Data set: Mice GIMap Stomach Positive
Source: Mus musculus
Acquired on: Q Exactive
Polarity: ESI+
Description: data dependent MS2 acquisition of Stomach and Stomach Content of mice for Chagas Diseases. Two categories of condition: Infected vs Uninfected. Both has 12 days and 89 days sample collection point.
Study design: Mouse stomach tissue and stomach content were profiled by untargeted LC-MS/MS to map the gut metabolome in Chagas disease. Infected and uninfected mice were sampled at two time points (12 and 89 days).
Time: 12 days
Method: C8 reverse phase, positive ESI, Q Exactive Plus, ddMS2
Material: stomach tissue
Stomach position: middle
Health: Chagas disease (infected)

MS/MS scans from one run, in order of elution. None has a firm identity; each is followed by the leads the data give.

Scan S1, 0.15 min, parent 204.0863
peaks = [(56.050, 0.06, "C3H6N+"), (60.044, 0.21, "C2H6NO+"), (72.044, 0.07, "C3H6NO+"), (79.054, 0.05, "C6H7+"), (80.049, 0.07, "C5H6N+"), (81.033, 0.14, "C5H5O+"), (84.044, 0.98, "C4H6NO+"), (85.028, 0.06, "C4H5O2+"), (86.096, 0.06, "C5H12N+"), (91.054, 0.25, "C7H7+"), (96.044, 0.30, "C5H6NO+"), (97.028, 0.26, "C5H5O2+"), (98.060, 0.20, "C5H8NO+"), (103.054, 0.06), (105.070, 0.26), (109.028, 0.07, "C6H5O2+ (loss of C2H9NO3)"), (113.963, 0.07), (121.064, 0.06), (126.055, 0.89, "C6H8NO2+ (loss of C2H6O3)"), (127.039, 0.13, "C6H7O3+ (loss of C2H7NO2)"), (130.065, 0.06), (134.105, 0.05), (138.055, 1.00, "C7H8NO2+ (loss of CH6O3)"), (144.065, 0.44, "C6H10NO3+ (loss of C2H4O2)"), (168.065, 0.15, "C8H10NO3+ (loss of 2 H2O)"), (176.070, 0.13), (186.076, 0.17, "C8H12NO4+ (loss of H2O)"), (204.085, 0.17, "C8H14NO5+ (precursor)")]
Which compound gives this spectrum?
[M+H-H2O]+ of C8H15NO6; probably N-acetylglucosamine, CC(=O)NC1C(O)OC(CO)C(O)C1O or a near isomer. This scan alone may not settle the call.
Ranked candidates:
  N-acetylglucosamine, CC(=O)NC1C(O)OC(CO)C(O)C1O as [M+H-H2O]+ (18%)
  N-Acetyl-D-Mannosamine, CC(=O)NC(C=O)C(O)C(O)C(O)CO as [M+H-H2O]+ (11%)
  CC(=O)NC1C(O)C(O)OC(CO)C1O as [M+H-H2O]+ (9%)
  CC1=NC2C(O1)OC(CO)C(O)C2O as [M+H]+ (4%)
  not listed (58%)

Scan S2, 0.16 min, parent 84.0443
peaks = [(53.002, 0.01), (55.054, 0.03), (56.050, 0.37, "C3H6N+ (loss of CO)"), (57.070, 0.04), (67.054, 0.01), (84.044, 1.00, "C4H6NO+ (precursor)")]
What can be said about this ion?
Likely formula C4H5NO ([M+H]+, ion C4H6NO+).

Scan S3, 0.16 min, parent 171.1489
peaks = [(55.054, 0.81, "C4H7+"), (57.034, 0.13, "C3H5O+"), (57.070, 0.12, "C4H9+"), (67.054, 0.22, "C5H7+"), (69.070, 0.62, "C5H9+"), (71.049, 0.13, "C4H7O+"), (72.044, 1.00, "C3H6NO+ (loss of C6H13N)"), (72.081, 0.18, "C4H10N+ (loss of C5H9NO)"), (73.028, 0.15), (79.054, 0.25, "C6H7+ (loss of C3H12N2O)"), (81.070, 0.18, "C6H9+ (loss of C3H10N2O)"), (83.049, 0.17, "C5H7O+ (loss of C4H12N2)"), (83.085, 0.53, "C6H11+ (loss of C3H8N2O)"), (84.044, 0.13, "C4H6NO+ (loss of C5H13N)"), (89.071, 0.84, "C3H9N2O+ (loss of C6H10)"), (93.070, 0.27, "C7H9+ (loss of C2H10N2O)"), (95.085, 0.16, "C7H11+ (loss of C2H8N2O)"), (97.065, 0.26, "C6H9O+ (loss of C3H10N2)"), (97.101, 0.24, "C7H13+ (loss of C2H6N2O)"), (99.044, 0.09), (107.085, 0.25, "C8H11+ (loss of CH8N2O)"), (111.044, 0.12), (111.080, 0.15, "C7H11O+ (loss of C2H8N2)"), (125.096, 0.19, "C8H13O+ (loss of CH6N2)"), (135.117, 0.14), (153.091, 0.11), (153.127, 0.10), (171.149, 0.93, "C9H19N2O+ (precursor)")]
What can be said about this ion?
Likely formula C9H18N2O ([M+H]+, ion C9H19N2O+).
Ranked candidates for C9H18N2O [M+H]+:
  3-Cyclohexyl-1,1-dimethylurea, CN(C)C(=O)NC1CCCCC1 (12%)
  not listed (88%)

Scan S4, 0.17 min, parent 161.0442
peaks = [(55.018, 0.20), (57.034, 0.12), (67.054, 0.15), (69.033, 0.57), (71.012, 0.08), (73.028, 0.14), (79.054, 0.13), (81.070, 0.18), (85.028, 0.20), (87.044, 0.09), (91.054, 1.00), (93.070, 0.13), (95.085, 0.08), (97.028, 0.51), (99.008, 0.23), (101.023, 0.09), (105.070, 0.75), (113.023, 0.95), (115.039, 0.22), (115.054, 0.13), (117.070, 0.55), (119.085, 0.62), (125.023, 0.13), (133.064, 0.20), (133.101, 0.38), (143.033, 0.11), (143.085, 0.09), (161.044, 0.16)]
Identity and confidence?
Composition C6H9O5+; not identified further.

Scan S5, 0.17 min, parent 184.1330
peaks = [(55.055, 0.29, "C4H7+"), (57.070, 0.30, "C4H9+"), (67.054, 0.40, "C5H7+"), (68.049, 0.27, "C4H6N+"), (69.070, 0.50, "C5H9+"), (70.065, 0.35, "C4H8N+"), (72.081, 0.45, "C4H10N+"), (81.070, 0.24, "C6H9+"), (83.049, 0.20, "C5H7O+"), (83.086, 0.23, "C6H11+"), (84.044, 0.37, "C4H6NO+"), (84.081, 0.24, "C5H10N+"), (86.060, 0.20, "C4H8NO+ (loss of C6H10O)"), (86.096, 0.45, "C5H12N+ (loss of C5H6O2)"), (95.085, 0.24, "C7H11+ (loss of C3H7NO2)"), (96.044, 0.33, "C5H6NO+ (loss of C5H12O)"), (110.060, 0.27, "C6H8NO+ (loss of C4H10O)"), (113.964, 0.21), (114.055, 0.31, "C5H8NO2+ (loss of C5H10)"), (114.066, 0.23), (138.055, 0.40), (138.091, 0.27, "C8H12NO+ (loss of C2H6O)"), (139.050, 0.28), (139.087, 0.21), (142.050, 0.63), (166.050, 0.31), (166.086, 0.22), (184.132, 1.00, "C10H18NO2+ (precursor)")]
Best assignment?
Tentative composition C10H18NO2+.
Ranked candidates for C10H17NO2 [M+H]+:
  Methyprylon, CCC1(CC)C(=O)NCC(C)C1=O (11%)
  4-tert-butyl-2-hydroxyiminocyclohexan-1-one, CC(C)(C)C1CCC(=O)C(=NO)C1 (4%)
  not listed (85%)

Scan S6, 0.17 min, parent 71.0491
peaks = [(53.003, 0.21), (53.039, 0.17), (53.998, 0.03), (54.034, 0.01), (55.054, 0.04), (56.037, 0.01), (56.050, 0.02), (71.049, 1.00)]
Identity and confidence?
Likely formula C4H6O ([M+H]+, ion C4H7O+).

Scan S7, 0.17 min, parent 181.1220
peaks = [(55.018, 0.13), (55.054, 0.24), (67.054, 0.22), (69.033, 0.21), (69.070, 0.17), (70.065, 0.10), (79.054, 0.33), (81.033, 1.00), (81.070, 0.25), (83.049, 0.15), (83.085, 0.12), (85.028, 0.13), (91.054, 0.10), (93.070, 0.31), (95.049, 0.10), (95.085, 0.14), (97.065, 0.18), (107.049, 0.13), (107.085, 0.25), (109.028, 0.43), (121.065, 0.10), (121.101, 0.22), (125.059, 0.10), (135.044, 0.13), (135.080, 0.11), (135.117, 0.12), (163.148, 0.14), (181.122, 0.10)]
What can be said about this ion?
Neutral losses: CH2O2 to 135.117, C2H6O to 135.080, C4H8 to 125.059, C2H4O2 to 121.101. Fragments with one fitting formula: 135.117 C10H15+, 135.080 C9H11O+, 125.059 C7H9O2+, 121.101 C9H13+, 121.065 C8H9O+, 109.028 C6H5O2+, 107.085 C8H11+, 107.049 C7H7O+, 97.065 C6H9O+, 95.085 C7H11+, 95.049 C6H7O+, 93.070 C7H9+, 91.054 C7H7+, 85.028 C4H5O2+, 83.085 C6H11+, 83.049 C5H7O+, 81.070 C6H9+, 81.033 C5H5O+, 79.054 C6H7+, 69.070 C5H9+, 69.033 C4H5O+, 67.054 C5H7+, 55.054 C4H7+, 55.018 C3H3O+.

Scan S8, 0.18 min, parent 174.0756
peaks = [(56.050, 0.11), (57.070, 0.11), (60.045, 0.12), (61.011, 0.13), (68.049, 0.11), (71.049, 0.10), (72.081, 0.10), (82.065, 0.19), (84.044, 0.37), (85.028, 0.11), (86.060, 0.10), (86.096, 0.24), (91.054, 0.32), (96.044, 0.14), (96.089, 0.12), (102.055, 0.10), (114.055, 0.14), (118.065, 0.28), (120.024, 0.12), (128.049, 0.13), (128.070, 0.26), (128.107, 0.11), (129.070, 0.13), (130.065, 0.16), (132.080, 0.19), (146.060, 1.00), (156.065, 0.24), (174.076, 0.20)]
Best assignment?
Composition C7H12NO4+; not identified further.

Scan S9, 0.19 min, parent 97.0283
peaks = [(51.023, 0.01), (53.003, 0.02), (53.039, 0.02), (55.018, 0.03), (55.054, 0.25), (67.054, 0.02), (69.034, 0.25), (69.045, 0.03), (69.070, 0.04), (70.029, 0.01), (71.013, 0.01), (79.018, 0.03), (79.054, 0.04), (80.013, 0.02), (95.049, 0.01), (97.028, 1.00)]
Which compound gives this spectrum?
Likely formula C5H4O2 ([M+H]+, ion C5H5O2+).

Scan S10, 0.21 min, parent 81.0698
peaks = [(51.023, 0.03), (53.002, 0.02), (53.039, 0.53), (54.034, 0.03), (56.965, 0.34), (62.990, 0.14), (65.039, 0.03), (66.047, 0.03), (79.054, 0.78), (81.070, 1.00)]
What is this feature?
Composition C6H9+; not identified further. Possibly formed in the source.

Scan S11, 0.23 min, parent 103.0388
peaks = [(56.965, 0.03), (57.034, 0.37, "C3H5O+ (loss of CH2O2)"), (75.044, 0.02), (84.960, 0.17), (85.028, 1.00, "C4H5O2+ (loss of H2O)"), (86.032, 0.03), (86.060, 0.05), (97.007, 0.03), (103.039, 0.75, "C4H7O3+ (precursor)")]
Best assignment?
Tentative composition C4H7O3+. Possibly formed in the source.

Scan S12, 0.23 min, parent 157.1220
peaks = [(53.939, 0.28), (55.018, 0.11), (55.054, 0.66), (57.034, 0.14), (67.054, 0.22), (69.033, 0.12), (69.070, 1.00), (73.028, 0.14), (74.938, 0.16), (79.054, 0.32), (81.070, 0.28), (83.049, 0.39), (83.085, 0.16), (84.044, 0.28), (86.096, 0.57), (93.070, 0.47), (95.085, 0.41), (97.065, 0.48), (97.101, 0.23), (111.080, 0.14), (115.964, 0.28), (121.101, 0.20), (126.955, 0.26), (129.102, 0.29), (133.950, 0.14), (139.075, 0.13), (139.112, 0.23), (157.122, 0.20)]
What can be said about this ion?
Neutral losses: H2O to 139.112, 2 H2O to 121.101, C2H6O to 111.080, C2H4O2 to 97.101. Fragments with one fitting formula: 139.112 C9H15O+, 129.102 C6H13N2O+, 111.080 C7H11O+, 97.101 C7H13+, 97.065 C6H9O+, 95.085 C7H11+, 86.096 C5H12N+, 84.044 C4H6NO+, 83.085 C6H11+, 83.049 C5H7O+, 81.070 C6H9+, 73.028 C3H5O2+, 69.070 C5H9+, 69.033 C4H5O+, 67.054 C5H7+, 57.034 C3H5O+, 55.054 C4H7+, 55.018 C3H3O+.

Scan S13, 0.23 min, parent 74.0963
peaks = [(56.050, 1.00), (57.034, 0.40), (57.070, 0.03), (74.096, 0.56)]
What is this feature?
Tentative composition C4H12N+.

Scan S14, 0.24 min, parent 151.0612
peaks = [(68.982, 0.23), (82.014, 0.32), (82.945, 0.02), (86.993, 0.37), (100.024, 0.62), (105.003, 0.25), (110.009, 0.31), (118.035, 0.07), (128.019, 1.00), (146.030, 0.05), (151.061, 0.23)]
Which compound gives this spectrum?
Composition C6H7N4O+; not identified further. This scan alone may not settle the call. Some main peaks are unassigned, so the spectrum may be mixed.

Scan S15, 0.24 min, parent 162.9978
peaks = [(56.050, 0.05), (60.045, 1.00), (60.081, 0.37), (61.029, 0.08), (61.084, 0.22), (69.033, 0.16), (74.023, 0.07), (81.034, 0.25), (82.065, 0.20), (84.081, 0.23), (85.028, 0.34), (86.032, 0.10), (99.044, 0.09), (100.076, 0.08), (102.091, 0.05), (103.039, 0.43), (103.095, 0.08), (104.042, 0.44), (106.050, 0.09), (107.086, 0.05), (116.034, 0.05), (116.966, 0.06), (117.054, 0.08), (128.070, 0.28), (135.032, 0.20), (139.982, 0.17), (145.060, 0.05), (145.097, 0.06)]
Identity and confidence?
Reads as inorganic or metal-containing ion. This scan alone may not settle the call.

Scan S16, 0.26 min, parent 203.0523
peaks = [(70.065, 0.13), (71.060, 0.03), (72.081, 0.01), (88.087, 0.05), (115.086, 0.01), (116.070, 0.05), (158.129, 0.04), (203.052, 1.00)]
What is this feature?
Fragments with one fitting formula: 71.060 C3H7N2+.

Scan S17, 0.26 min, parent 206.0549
peaks = [(71.073, 0.04), (85.028, 0.02), (86.096, 0.34, "C5H12N+"), (146.982, 1.00, "C2H5NaO4P+ (loss of C3H9N)"), (206.055, 0.49, "C5H14NNaO4P+ (precursor)")]
What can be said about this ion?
Likely Phosphocholine, C[N+](C)(C)CCOP(=O)([O-])O (C5H14NO4P, [M+Na]+). Likely class: Organic phosphoric acids and derivatives.
Ranked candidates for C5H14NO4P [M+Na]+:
  Phosphocholine, C[N+](C)(C)CCOP(=O)([O-])O (90%)
  not listed (10%)

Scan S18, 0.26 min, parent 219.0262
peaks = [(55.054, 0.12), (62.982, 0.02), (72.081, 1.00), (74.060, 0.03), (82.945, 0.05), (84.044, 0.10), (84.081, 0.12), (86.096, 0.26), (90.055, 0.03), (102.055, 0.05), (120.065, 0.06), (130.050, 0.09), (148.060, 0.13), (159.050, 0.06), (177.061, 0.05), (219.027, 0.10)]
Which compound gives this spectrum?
Fragments with one fitting formula: 130.050 C5H8NO3+, 84.044 C4H6NO+.

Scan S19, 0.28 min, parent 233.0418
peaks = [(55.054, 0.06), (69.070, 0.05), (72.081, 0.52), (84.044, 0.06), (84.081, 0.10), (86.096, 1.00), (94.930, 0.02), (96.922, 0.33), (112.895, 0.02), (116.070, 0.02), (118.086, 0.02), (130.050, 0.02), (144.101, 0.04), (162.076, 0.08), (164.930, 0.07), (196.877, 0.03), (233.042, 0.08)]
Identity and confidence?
Fragments with one fitting formula: 84.081 C5H10N+, 84.044 C4H6NO+, 72.081 C4H10N+, 55.054 C4H7+.
